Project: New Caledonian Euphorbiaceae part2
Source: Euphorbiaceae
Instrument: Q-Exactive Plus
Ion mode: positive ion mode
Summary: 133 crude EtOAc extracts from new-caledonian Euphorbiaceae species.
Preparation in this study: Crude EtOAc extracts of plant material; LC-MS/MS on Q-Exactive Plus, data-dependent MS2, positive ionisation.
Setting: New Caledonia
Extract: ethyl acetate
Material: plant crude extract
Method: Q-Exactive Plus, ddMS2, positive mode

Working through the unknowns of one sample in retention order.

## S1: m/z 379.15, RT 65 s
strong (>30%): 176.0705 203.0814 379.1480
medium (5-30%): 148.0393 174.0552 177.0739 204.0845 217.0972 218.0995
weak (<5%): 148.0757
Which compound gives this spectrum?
Small ions: 148.0393 C8H6NO2+.

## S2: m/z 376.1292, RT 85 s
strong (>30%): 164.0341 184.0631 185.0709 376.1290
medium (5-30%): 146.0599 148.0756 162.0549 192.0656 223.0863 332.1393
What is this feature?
Small ions: 164.0341 C8H6NO3+, 148.0756 C9H10NO+.

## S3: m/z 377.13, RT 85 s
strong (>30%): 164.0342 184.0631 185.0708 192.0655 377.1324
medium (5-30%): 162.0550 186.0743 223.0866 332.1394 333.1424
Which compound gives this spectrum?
Small ions: 164.0342 C8H6NO3+.

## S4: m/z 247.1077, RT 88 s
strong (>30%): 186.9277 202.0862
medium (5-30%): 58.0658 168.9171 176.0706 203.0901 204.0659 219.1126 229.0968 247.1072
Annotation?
Unassigned.

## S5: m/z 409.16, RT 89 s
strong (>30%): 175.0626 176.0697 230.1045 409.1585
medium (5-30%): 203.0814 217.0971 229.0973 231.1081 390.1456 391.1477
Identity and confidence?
Tentative composition C22H22N3O5+. The selected precursor is its M+1 isotope peak.

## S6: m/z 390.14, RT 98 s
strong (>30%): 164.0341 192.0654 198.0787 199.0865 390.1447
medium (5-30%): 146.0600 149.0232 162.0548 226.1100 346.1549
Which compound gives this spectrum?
Small ions: 149.0232 C8H5O3+, 146.0600 C9H8NO+.

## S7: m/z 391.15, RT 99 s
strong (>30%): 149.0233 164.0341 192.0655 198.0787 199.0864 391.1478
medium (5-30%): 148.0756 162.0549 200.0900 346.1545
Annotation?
Small ions: 164.0341 C8H6NO3+, 149.0233 C8H5O3+, 148.0756 C9H10NO+. Commonly read as 149.0233 (phthalate), though other structures fit.

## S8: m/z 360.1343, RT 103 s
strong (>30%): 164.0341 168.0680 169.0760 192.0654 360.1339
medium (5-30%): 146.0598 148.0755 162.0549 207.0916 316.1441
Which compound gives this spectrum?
Not annotated.

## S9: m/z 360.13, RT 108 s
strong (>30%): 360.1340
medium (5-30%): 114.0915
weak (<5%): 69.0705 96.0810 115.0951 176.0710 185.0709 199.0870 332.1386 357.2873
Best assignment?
Small ions: 114.0915 C6H12NO+, 96.0810 C6H10N+, 69.0705 C5H9+.

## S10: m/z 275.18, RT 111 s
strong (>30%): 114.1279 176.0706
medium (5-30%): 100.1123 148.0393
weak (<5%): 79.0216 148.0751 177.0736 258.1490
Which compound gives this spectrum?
Small ions: 114.1279 C7H16N+, 100.1123 C6H14N+.

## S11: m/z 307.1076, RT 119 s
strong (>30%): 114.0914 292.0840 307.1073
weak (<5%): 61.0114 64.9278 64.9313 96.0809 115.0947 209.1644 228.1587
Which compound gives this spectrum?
Small ions: 114.0914 C6H12NO+.

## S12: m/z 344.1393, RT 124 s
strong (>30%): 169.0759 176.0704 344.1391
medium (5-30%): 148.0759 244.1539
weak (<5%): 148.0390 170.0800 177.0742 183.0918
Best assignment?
Not annotated.

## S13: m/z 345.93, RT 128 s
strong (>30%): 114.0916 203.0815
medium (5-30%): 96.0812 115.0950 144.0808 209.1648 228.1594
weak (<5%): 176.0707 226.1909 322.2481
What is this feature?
Small ions: 144.0808 C10H10N+, 114.0916 C6H12NO+, 96.0812 C6H10N+.

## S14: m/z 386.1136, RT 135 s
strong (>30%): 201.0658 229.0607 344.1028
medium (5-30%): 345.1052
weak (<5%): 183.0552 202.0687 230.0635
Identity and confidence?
Not annotated.

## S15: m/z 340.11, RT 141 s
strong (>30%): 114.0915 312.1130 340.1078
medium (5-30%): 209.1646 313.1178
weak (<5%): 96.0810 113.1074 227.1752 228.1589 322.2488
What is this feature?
Small ions: 114.0915 C6H12NO+, 113.1074 C6H13N2+, 96.0810 C6H10N+.

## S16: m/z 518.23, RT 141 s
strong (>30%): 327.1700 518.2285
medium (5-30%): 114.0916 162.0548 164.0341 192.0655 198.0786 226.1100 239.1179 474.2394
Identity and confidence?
Small ions: 114.0916 C6H12NO+.

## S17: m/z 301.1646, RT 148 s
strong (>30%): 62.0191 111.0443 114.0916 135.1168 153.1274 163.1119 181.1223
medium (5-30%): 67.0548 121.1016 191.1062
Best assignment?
Small ions: 163.1119 C11H15O+, 153.1274 C10H17O+, 135.1168 C10H15+, 121.1016 C9H13+, 114.0916 C6H12NO+, 111.0443 C6H7O2+, 67.0548 C5H7+.

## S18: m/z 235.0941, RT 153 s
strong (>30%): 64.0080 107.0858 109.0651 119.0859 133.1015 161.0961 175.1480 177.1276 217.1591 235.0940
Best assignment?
Small ions: 133.1015 C10H13+, 119.0859 C9H11+, 109.0651 C7H9O+, 107.0858 C8H11+.

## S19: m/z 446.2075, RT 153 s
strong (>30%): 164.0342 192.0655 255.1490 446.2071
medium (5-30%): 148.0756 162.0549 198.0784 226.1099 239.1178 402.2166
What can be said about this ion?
Small ions: 164.0342 C8H6NO3+, 148.0756 C9H10NO+.

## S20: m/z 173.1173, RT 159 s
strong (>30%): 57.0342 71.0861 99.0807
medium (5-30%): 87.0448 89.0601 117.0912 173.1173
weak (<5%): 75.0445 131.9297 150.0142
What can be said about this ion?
Small ions: 117.0912 C6H13O2+, 99.0807 C6H11O+, 89.0601 C4H9O2+, 87.0448 C4H7O2+, 71.0861 C5H11+, 57.0342 C3H5O+.

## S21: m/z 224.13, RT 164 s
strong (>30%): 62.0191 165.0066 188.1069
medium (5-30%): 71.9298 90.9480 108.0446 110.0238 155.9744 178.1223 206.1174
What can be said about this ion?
Small ions: 110.0238 C5H4NO2+, 108.0446 C6H6NO+.

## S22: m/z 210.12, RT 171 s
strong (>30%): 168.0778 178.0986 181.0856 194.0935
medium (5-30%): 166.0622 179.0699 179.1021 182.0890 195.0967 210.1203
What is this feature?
Ion formula C12H17O3+; adduct and structure open. The selected precursor is its M+1 isotope peak.

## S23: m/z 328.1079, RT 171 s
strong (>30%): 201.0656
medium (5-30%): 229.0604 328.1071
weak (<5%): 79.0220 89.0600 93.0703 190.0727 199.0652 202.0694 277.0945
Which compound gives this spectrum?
Unassigned.

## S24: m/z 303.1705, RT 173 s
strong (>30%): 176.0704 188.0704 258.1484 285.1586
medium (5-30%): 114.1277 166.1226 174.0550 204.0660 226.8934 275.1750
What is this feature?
Small ions: 114.1277 C7H16N+.

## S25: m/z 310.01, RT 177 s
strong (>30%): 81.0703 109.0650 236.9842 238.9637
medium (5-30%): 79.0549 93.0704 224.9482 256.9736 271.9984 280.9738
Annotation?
Reads as iron adduct ion (FeC8H13N3O5Na+).

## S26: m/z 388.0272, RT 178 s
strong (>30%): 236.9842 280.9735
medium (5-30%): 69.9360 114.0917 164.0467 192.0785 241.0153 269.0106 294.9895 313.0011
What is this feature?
Small ions: 114.0917 C6H12NO+.

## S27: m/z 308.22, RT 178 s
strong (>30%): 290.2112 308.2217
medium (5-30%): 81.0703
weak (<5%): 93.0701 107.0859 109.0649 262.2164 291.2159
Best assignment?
Small ions: 81.0703 C6H9+.

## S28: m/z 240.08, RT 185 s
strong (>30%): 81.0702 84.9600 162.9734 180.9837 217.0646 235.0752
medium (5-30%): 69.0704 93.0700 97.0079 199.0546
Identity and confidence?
Small ions: 93.0700 C7H9+, 81.0702 C6H9+, 69.0704 C5H9+.

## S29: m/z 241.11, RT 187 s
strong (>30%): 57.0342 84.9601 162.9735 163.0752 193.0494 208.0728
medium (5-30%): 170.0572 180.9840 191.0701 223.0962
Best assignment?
Reads as metal adduct ion.

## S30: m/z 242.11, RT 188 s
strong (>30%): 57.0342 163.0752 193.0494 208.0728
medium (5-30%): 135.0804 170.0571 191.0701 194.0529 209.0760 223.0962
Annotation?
Small ions: 57.0342 C3H5O+.

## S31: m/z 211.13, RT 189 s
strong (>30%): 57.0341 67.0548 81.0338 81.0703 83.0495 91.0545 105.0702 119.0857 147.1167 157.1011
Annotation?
Small ions: 57.0341 C3H5O+.

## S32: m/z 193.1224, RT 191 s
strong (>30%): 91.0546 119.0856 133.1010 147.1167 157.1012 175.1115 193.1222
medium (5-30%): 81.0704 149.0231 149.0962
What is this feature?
Small ions: 149.0962 C10H13O+, 147.1167 C11H15+, 133.1010 C10H13+, 119.0856 C9H11+, 91.0546 C7H7+, 81.0704 C6H9+. Commonly read as 91.0546 (benzyl or tropylium), though other structures fit.

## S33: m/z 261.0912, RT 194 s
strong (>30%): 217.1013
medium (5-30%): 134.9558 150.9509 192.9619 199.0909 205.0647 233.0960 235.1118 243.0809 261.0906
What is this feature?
Not annotated.

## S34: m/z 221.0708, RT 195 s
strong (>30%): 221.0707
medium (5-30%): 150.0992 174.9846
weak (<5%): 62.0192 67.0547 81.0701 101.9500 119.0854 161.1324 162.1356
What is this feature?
Small ions: 119.0854 C9H11+, 81.0701 C6H9+, 67.0547 C5H7+.
